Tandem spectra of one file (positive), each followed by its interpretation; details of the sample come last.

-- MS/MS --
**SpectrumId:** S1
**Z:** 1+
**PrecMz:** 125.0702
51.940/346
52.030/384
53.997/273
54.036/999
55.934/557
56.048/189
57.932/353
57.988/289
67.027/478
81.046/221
Best ion formula, uncertain: C6H9N2O+. This scan alone may not settle the call. Much of the strong signal is not assigned to this ion. Retention 44 s.

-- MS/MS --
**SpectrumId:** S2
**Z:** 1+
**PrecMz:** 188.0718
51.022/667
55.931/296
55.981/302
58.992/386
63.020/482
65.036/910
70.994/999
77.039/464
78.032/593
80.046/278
Composition C11H10NO2+; not identified further. This scan alone may not settle the call. Much of the strong signal is not assigned to this ion. Retention 47 s.

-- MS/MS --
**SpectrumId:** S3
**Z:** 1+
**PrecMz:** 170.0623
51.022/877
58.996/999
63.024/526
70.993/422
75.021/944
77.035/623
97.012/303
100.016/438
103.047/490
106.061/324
Composition C8H12NOS+; not identified further. This scan alone may not settle the call. Retention 48 s.
Assigned peaks: 63.024 C5H3+ (C3H9NOS lost) | 58.996 C2H3S+ (C6H9NO lost) | 51.022 C4H3+ (C4H9NOS lost)

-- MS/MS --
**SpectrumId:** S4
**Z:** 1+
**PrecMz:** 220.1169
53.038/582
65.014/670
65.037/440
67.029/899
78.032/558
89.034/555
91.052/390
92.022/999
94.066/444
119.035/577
Small ions: 94.066 C6H8N+, 67.029 C3H3N2+. Retention 49 s.

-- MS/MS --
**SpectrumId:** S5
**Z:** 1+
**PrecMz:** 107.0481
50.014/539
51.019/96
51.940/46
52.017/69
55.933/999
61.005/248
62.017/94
Composition C7H7O+; not identified further. This scan alone may not settle the call. Much of the strong signal is not assigned to this ion. Retention 50 s.

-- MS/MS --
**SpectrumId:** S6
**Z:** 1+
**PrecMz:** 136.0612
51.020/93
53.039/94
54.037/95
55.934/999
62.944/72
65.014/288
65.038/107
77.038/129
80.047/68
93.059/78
Best ion formula, uncertain: C5H6N5+. Much of the strong signal is not assigned to this ion. Retention 51 s.

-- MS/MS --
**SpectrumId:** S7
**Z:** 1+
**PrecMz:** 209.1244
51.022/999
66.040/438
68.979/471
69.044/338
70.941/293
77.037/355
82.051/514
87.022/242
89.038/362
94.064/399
Small ions: 69.044 C3H5N2+. Retention 55 s.

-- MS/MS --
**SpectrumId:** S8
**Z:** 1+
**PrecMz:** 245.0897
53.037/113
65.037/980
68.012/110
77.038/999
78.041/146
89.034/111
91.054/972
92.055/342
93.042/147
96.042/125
Small ions: 68.012 C3H2NO+. Candidate ion formulas, none certain: C13H13N2O3+ 0.31. Retention 55 s.

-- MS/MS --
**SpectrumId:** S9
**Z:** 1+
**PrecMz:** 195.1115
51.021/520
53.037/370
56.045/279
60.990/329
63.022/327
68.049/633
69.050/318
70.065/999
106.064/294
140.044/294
Best ion formula, uncertain: C10H15N2O2+. Retention 56 s.
Assigned peaks: 106.064 C7H8N+ (C3H7NO2 lost) | 70.065 C4H8N+ (C6H7NO2 lost) | 68.049 C4H6N+ (C6H9NO2 lost) | 63.022 C5H3+ (C5H12N2O2 lost) | 53.037 C4H5+ (C6H10N2O2 lost) | 51.021 C4H3+ (C6H12N2O2 lost)

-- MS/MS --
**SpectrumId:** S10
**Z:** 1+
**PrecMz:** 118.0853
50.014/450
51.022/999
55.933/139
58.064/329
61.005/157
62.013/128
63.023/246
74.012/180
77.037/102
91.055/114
Composition C5H12NO2+; not identified further. This scan alone may not settle the call. Retention 56 s.
Assigned peaks: 58.064 C3H8N+ (C2H4O2 lost) | 51.022 C4H3+ (CH9NO2 lost)

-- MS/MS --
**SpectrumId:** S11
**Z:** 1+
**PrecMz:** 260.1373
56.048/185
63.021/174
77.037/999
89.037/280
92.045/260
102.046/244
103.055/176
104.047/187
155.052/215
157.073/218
Small ions: 103.055 C8H7+. Candidate ion formulas, none certain: C14H18N3O2+ 0.27. Retention 57 s.

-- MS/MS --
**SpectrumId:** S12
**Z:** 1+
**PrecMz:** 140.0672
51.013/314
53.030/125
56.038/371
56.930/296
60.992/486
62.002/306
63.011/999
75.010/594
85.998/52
Best ion formula, uncertain: C5H11NNaO2+. This ion alone may not settle the call. Retention 59 s.

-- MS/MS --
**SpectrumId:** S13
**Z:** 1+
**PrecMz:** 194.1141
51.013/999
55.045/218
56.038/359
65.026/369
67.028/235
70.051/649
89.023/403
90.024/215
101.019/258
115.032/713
Not annotated. Retention 59 s.

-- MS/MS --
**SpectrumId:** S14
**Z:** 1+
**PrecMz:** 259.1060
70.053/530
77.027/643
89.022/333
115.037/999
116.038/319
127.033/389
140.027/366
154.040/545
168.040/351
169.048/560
Likely formula C14H14N2O3 ([M+H]+, ion C14H15N2O3+). This scan alone may not settle the call. Retention 59 s.
Assigned peaks: 115.037 C5H7O3+ (C9H8N2 lost) | 89.022 C3H5O3+ (C11H10N2 lost)

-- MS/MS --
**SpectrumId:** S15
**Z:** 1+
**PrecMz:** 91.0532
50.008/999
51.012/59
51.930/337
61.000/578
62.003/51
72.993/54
Best ion formula, uncertain: C7H7+. This scan alone may not settle the call. Much of the strong signal is not assigned to this ion. Retention 60 s.

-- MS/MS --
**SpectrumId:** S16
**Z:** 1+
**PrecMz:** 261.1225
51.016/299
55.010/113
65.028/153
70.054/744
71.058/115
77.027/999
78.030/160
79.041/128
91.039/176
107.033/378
Composition C14H17N2O3+; not identified further. This scan alone may not settle the call. Much of the strong signal is not assigned to this ion. Retention 60 s.

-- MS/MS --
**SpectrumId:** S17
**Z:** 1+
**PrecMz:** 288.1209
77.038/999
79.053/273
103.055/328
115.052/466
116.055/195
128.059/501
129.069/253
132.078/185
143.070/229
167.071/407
Best ion formula, uncertain: C16H18NO4+. Retention 61 s.
Assigned peaks: 167.071 C9H11O3+ (C7H7NO lost) | 143.070 C7H11O3+ (C9H7NO lost) | 129.069 C10H9+ (C6H9NO4 lost) | 103.055 C8H7+ (C8H11NO4 lost) | 79.053 C6H7+ | 77.038 C6H5+
Candidates for C16H17NO4 [M+H]+, with the chance of each: COC(=O)c1cc(C(=O)OC)cc(-n2c(C)ccc2C)c1: 0.21 | none of these: 0.79

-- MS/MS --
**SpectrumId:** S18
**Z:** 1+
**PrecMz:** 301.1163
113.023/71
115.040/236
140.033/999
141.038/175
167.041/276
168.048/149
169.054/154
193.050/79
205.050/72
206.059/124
Likely formula C16H16N2O4 ([M+H]+, ion C16H17N2O4+). This scan alone may not settle the call. Retention 64 s.
Assigned peaks: 206.059 C14H8NO+ (C2H9NO3 lost) | 205.050 C11H9O4+ (C5H8N2 lost) | 193.050 C10H9O4+ (C6H8N2 lost) | 140.033 C6H6NO3+ (C10H11NO lost) | 113.023 C5H5O3+ (C11H12N2O lost)
Candidates for C16H16N2O4 [M+H]+, with the chance of each: 3,4,5-trihydroxy-1-(9H-pyrido[3,4-b]indol-1-yl)pentan-1-one, O=C(CC(O)C(O)CO)c1nccc2c1[nH]c1ccccc12: 0.42 | none of these: 0.58

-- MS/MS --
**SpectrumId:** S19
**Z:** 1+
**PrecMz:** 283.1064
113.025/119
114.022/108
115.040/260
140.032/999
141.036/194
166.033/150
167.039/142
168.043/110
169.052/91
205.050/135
Likely formula C16H14N2O3 ([M+H]+, ion C16H15N2O3+). Likely class: Harmala alkaloids. This scan alone may not settle the call. Retention 64 s.
Assigned peaks: 168.043 C11H6NO+ (C5H9NO2 lost) | 140.032 C6H6NO3+ (C10H9N lost) | 115.040 C5H7O3+ (C11H8N2 lost)

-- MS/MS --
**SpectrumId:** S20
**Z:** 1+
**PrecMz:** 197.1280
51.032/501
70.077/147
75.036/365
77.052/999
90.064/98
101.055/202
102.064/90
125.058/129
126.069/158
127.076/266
Best ion formula, uncertain: C10H17N2O2+. This scan alone may not settle the call. Much of the strong signal is not assigned to this ion. Retention 65 s.

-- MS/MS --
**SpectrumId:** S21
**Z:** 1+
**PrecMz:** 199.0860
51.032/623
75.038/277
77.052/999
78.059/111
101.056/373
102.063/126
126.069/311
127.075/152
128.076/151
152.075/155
Composition C12H11N2O+; not identified further. This scan alone may not settle the call. Much of the strong signal is not assigned to this ion. Retention 65 s.

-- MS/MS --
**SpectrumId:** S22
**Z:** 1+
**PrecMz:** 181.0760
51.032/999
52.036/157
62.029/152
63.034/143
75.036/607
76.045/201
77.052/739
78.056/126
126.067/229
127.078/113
Composition C12H9N2+; not identified further. This scan alone may not settle the call. Much of the strong signal is not assigned to this ion. Retention 65 s.

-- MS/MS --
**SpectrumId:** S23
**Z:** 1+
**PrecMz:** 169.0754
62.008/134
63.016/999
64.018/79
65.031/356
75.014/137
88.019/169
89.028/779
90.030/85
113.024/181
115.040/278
Composition C11H9N2+; not identified further. This scan alone may not settle the call. Much of the strong signal is not assigned to this ion. Retention 67 s.

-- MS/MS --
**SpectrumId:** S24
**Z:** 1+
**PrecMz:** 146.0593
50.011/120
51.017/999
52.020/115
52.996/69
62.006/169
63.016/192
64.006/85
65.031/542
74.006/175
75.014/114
Composition C9H8NO+; not identified further. Much of the strong signal is not assigned to this ion. Retention 69 s.

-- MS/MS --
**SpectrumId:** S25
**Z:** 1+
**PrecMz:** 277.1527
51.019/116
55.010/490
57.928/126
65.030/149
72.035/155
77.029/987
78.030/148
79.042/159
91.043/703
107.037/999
Composition C15H21N2O3+; not identified further. This scan alone may not settle the call. Much of the strong signal is not assigned to this ion. Retention 69 s.

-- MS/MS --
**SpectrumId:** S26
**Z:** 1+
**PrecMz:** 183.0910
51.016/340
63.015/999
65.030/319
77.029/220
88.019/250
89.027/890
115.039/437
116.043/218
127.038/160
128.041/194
Composition C12H11N2+; not identified further. This scan alone may not settle the call. Much of the strong signal is not assigned to this ion. Retention 71 s.

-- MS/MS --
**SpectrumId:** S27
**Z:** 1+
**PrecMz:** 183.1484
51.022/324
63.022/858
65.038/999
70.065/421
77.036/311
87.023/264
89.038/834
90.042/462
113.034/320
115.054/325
Likely formula C10H18N2O ([M+H]+, ion C10H19N2O+). This scan alone may not settle the call. Retention 74 s.
Assigned peaks: 89.038 C7H5+ (C3H14N2O lost) | 70.065 C4H8N+ (C6H11NO lost) | 65.038 C5H5+ (C5H14N2O lost) | 63.022 C5H3+ (C5H16N2O lost) | 51.022 C4H3+ (C6H16N2O lost)

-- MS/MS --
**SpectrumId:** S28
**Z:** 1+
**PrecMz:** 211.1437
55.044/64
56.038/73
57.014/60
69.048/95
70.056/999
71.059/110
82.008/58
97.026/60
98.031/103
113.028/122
Best ion formula, uncertain: C11H19N2O2+. This scan alone may not settle the call. Much of the strong signal is not assigned to this ion. Retention 74 s.

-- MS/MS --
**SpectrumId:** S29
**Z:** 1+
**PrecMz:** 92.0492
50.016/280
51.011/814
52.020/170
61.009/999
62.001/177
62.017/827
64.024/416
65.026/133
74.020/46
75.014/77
Best ion formula, uncertain: C6H6N+. This scan alone may not settle the call. Much of the strong signal is not assigned to this ion. Retention 76 s.

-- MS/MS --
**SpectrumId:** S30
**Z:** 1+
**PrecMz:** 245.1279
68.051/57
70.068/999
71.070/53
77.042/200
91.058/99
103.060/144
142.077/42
Likely formula C14H16N2O2 ([M+H]+, ion C14H17N2O2+). Much of the strong signal is not assigned to this ion. Retention 79 s.

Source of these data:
Source: Antarctic bacteria
Instrument: Agilent QTOF
Sample: medium: IMA
Study: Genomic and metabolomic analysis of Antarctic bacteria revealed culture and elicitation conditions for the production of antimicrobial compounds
Tags: Metabolome, Antarctic, Bacteria
Accession: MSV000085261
